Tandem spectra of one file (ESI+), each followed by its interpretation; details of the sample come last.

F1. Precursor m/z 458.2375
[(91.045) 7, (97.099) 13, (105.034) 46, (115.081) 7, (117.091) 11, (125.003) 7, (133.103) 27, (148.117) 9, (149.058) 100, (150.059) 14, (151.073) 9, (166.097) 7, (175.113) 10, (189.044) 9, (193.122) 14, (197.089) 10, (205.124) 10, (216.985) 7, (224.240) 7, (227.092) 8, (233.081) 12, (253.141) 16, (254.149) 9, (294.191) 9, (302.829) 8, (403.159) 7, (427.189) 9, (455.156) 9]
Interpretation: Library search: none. No confident formula. By mass alone: 117.091 C6H13O2+. Eluted at 337 s.

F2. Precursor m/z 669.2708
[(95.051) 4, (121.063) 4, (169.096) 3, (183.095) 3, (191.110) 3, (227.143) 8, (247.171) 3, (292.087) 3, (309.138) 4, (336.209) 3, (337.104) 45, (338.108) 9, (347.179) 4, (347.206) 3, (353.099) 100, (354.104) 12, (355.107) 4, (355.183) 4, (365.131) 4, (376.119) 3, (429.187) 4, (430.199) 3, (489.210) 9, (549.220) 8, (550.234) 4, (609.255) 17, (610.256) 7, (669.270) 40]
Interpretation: Best ion formula, uncertain: C30H46NaO15+. A better scan would help confirm this. Estimated probability 0.75. Eluted at 330 s.
Peak formulas, by exact mass: 227.143 C16H19O+ | 365.131 C29H17+ | 429.187 C22H30NaO7+ | 489.210 C24H34NaO9+ | 609.255 C30H41O13+ loss of H5NaO2 | 669.270 C30H46NaO15+ precursor

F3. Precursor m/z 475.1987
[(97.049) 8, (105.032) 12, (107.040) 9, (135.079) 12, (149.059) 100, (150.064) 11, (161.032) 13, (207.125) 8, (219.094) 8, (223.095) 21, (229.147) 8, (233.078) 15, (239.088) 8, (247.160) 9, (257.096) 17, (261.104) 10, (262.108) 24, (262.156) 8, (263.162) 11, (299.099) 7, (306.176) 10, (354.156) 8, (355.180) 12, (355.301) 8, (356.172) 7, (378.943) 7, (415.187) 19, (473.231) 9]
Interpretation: Best ion formula, uncertain: C26H27N4O5+. A better scan would help confirm this. Estimated probability 0.77. Eluted at 357 s.
Peak formulas, by exact mass: 105.032 C5H3N3+• | 135.079 C9H11O+ | 149.059 C9H9O2+ | 223.095 C12H15O4+ | 233.078 C11H11N3O3+• | 257.096 C19H13O+ | 262.108 C14H16NO4+ | 263.162 C14H21N3O2+• | 355.180 C24H23N2O+ | 415.187 C25H25N3O3+•

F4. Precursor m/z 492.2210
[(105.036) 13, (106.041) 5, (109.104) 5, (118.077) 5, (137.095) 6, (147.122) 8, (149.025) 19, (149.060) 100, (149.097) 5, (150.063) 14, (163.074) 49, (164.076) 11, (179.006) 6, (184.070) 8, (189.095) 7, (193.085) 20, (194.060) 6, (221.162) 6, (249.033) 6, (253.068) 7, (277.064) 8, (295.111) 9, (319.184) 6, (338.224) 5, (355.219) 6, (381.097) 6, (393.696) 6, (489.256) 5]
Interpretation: Ion C25H34NO9+, likely [M+NH4]+ of C25H30O9; structure open. A better scan would help confirm this. Estimated probability 0.88. Eluted at 359 s.
Peak formulas, by exact mass: 137.095 C9H13O+ | 149.060 C9H9O2+ | 149.097 C10H13O+ | 163.074 C10H11O2+ | 193.085 C11H13O3+ | 194.060 C13H8NO+

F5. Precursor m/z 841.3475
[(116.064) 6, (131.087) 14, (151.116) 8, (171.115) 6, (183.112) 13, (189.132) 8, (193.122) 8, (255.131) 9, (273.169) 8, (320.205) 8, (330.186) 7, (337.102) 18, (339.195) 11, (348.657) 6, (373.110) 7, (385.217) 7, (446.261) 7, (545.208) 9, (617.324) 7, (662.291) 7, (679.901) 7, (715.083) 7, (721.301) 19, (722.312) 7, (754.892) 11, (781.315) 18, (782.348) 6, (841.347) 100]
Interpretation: Best ion formula, uncertain: C38H58NaO19+. A better scan would help confirm this. Eluted at 353 s.

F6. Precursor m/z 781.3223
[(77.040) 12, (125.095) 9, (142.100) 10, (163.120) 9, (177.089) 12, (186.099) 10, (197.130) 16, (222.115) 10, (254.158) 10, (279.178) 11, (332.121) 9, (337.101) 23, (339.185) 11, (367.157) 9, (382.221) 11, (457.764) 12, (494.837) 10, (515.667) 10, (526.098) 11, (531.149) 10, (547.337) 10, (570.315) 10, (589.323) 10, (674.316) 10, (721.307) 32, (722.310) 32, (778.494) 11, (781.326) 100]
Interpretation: Best ion formula, uncertain: C36H54NaO17+. A better scan would help confirm this. Eluted at 355 s.

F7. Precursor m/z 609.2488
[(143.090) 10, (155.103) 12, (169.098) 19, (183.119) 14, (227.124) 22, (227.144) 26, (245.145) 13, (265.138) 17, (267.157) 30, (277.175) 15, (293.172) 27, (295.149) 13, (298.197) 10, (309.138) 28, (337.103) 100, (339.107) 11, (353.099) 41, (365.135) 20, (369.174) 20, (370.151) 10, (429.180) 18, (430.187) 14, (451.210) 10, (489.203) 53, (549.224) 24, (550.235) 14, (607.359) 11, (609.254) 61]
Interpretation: Composition C28H42NaO13+; not identified further. A better scan would help confirm this. Much of the strong signal is not assigned to this ion. Eluted at 332 s.

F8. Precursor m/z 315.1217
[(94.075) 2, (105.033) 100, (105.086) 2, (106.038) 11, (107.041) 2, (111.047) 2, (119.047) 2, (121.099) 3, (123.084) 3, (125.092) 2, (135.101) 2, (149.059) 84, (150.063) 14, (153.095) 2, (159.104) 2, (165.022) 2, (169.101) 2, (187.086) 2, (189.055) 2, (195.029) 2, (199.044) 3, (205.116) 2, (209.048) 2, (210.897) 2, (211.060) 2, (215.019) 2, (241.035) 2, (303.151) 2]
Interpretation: Tentatively Diethylene glycol dibenzoate, O=C(OCCOCCOC(=O)c1ccccc1)c1ccccc1 or a related isomer (C18H18O5, [M+H]+). A better scan would help confirm this. Estimated probability 0.69. Eluted at 355 s.
Peak formulas, by exact mass: 105.033 C7H5O+ | 149.059 C9H9O2+
Candidates for C18H18O5 [M+H]+, with the chance of each: Diethylene glycol dibenzoate, O=C(OCCOCCOC(=O)c1ccccc1)c1ccccc1 39% | 2-[2-(2-benzoyloxyethoxy)ethyl]benzoic acid, O=C(OCCOCCc1ccccc1C(=O)O)c1ccccc1 3% | something else 58%

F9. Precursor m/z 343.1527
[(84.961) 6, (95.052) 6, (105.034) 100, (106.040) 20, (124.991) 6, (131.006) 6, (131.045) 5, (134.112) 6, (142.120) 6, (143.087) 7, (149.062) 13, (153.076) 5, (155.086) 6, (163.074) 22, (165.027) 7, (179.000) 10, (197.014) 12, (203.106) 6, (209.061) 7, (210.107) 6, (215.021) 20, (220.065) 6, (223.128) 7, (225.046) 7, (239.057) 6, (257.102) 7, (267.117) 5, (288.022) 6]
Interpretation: Ion C20H23O5+, likely [M+H]+ of C20H22O5; structure open. Estimated probability 0.83. Eluted at 333 s.
Peak formulas, by exact mass: 105.034 C7H5O+ | 106.040 C7H6O+• | 153.076 C5H13O5+ | 155.086 C12H11+ | 163.074 C10H11O2+ | 203.106 C13H15O2+
Candidates for C20H22O5 [M+H]+, with the chance of each: Di(propylene glycol) dibenzoate, CC(COCC(C)OC(=O)c1ccccc1)OC(=O)c1ccccc1 10% | 2-(2-benzoyloxypropoxy)propyl benzoate, CC(COC(=O)c1ccccc1)OCC(C)OC(=O)c1ccccc1 6% | 2-(1-benzoyloxypropan-2-yloxy)propyl benzoate, CC(COC(=O)c1ccccc1)OC(C)COC(=O)c1ccccc1 4% | something else 80%

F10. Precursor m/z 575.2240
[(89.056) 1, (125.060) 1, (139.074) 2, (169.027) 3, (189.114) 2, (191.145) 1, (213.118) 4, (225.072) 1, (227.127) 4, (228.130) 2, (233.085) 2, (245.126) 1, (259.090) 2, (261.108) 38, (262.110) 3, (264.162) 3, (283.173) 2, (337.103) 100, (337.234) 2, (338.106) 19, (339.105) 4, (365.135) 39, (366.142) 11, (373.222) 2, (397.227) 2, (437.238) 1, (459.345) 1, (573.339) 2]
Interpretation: Ion C31H36NaO9+, likely [M+Na]+ of C31H36O9; structure open. Estimated probability 0.77. Eluted at 349 s.
Peak formulas, by exact mass: 227.127 C12H19O4+ | 261.108 C13H18NaO4+ | 337.103 C18H18NaO5+ | 365.135 C20H22NaO5+ | 366.142 C20H23NaO5+•

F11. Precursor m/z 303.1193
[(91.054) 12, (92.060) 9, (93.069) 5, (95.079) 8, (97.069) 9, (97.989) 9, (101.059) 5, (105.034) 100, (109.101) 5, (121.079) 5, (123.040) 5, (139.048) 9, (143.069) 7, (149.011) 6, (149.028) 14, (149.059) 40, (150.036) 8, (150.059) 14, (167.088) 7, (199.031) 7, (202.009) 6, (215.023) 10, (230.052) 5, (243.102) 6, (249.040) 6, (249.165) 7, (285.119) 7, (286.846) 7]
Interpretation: Ion C15H20NaO5+, likely [M+Na]+ of C15H20O5; structure open. Estimated probability 0.82. Eluted at 357 s.
Peak formulas, by exact mass: 91.054 C7H7+ | 93.069 C7H9+ | 101.059 C5H9O2+ | 105.034 C7H5O+ | 109.101 C8H13+ | 143.069 C7H11O3+ | 149.059 C9H9O2+
Candidates for C15H20O5 [M+Na]+, with the chance of each: 2-[2-(prop-2-enoxymethoxy)ethoxy]ethyl benzoate, C=CCOCOCCOCCOC(=O)c1ccccc1 10% | Asarumin A, COC(=O)C(O)(C(C)C)C(C)OC(=O)c1ccccc1 4% | something else 86%

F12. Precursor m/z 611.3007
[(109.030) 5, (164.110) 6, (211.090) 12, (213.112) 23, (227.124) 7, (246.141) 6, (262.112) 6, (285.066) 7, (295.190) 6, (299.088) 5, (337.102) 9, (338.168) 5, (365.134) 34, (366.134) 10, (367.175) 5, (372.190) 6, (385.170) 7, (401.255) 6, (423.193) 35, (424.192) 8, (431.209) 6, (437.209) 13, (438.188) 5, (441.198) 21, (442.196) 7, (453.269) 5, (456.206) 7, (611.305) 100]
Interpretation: Composition C29H48NaO12+; not identified further. A better scan would help confirm this. Eluted at 358 s.

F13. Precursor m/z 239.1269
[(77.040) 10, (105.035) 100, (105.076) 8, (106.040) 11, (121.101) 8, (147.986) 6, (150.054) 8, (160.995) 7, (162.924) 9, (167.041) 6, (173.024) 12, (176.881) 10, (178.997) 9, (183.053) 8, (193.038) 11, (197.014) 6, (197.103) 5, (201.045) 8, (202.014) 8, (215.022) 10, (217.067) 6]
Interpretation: Best ion formula, uncertain: C13H19O4+. A better scan would help confirm this. Eluted at 356 s.

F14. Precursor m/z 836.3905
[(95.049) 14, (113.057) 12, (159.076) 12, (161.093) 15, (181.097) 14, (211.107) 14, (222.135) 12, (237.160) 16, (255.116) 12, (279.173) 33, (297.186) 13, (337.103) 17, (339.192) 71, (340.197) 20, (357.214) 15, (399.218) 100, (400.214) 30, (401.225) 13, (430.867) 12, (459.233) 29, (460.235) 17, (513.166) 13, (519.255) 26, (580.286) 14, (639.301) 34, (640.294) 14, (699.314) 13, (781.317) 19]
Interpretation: Best ion formula, uncertain: C38H62NO19+. Another ion of the same compound would help confirm this. Eluted at 355 s.

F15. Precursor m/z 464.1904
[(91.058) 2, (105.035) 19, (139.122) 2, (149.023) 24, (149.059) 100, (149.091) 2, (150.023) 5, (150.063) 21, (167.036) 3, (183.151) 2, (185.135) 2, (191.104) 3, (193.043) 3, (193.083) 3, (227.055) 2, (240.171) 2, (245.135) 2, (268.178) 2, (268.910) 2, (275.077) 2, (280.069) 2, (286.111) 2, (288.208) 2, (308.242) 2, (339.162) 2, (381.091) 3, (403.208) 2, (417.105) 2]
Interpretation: Ion C23H30NO9+, likely [M+NH4]+ of C23H26O9; structure open. Class: Benzene and substituted derivatives. A better scan would help confirm this. Estimated probability 0.90. Eluted at 326 s.
Peak formulas, by exact mass: 149.023 C8H5O3+ | 149.059 C9H9O2+
Candidates for C23H26O9 [M+NH4]+, with the chance of each: O=C(OCCOCCOC(=O)c1ccccc1C(=O)OCCOCCO)c1ccccc1 (in silico) 7% | O=C(OCCOCCOCCOCCOC(=O)c1ccccc1C(=O)O)c1ccccc1 (in silico) 7% | something else 86%

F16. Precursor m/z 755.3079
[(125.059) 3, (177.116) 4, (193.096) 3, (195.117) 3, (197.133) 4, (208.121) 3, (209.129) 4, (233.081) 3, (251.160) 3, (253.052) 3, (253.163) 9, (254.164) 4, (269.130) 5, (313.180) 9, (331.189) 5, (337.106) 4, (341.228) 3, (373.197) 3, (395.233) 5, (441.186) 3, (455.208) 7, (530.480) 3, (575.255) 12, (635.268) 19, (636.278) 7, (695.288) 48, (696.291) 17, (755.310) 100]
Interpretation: Best ion formula, uncertain: C34H52NaO17+. Estimated probability 0.83. Eluted at 343 s.
Peak formulas, by exact mass: 125.059 C7H9O2+ | 195.117 C15H15+ | 197.133 C15H17+ | 233.081 C13H13O4+ | 251.160 C13H24NaO3+ | 253.052 C6H14NaO9+ | 253.163 C11H25O6+ | 313.180 C20H25O3+ | 331.189 C20H27O4+ | 337.106 C20H17O5+ | 341.228 C17H34NaO5+ | 373.197 C20H30NaO5+ | 441.186 C23H30NaO7+ | 455.208 C17H36NaO12+ | 575.255 C23H43O16+ | 636.278 C32H44O13+• | 755.310 C34H52NaO17+ precursor

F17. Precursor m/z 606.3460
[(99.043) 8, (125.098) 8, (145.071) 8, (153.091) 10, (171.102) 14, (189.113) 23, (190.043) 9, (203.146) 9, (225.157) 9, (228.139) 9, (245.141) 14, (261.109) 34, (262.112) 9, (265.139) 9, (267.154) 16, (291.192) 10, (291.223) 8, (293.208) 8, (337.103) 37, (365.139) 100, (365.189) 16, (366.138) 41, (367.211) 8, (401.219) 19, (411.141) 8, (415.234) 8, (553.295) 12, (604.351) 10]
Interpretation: Composition C29H52NO12+; not identified further. A better scan would help confirm this. Eluted at 360 s.

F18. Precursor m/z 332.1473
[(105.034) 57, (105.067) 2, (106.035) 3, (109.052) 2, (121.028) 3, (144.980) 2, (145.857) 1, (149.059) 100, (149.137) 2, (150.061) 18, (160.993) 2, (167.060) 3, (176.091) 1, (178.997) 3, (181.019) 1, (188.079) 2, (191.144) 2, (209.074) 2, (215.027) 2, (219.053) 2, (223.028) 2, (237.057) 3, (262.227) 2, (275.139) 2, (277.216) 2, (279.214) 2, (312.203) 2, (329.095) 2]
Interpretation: [M+NH4]+ of C18H18O5, probably Diethylene glycol dibenzoate, O=C(OCCOCCOC(=O)c1ccccc1)c1ccccc1. Class: Benzene and substituted derivatives. A better scan would help confirm this. Estimated probability 0.83. Eluted at 345 s.
Peak formulas, by exact mass: 105.034 C7H5O+ benzoyl | 149.059 C9H9O2+ (piece *CCOC(=O)c1ccccc1)
Candidates for C18H18O5 [M+NH4]+, with the chance of each: Diethylene glycol dibenzoate, O=C(OCCOCCOC(=O)c1ccccc1)c1ccccc1 83% | something else 17%

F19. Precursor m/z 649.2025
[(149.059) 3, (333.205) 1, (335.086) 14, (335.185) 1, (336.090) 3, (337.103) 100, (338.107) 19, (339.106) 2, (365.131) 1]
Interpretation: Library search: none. Candidate ion formulas, none certain: C31H38O13P+ (score 0.24, explains 100%); C36H34NaO10+ (score 0.19, explains 100%). Eluted at 352 s.

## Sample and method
Species: Homo sapiens
Instrument: maXis
Study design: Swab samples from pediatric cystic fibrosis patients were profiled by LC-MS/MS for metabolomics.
Clinical group: pediatric cystic fibrosis
Method: maXis LC-MS/MS
Title: Pediatric CF samples
Keywords: Cystic fibrosis, pediatric
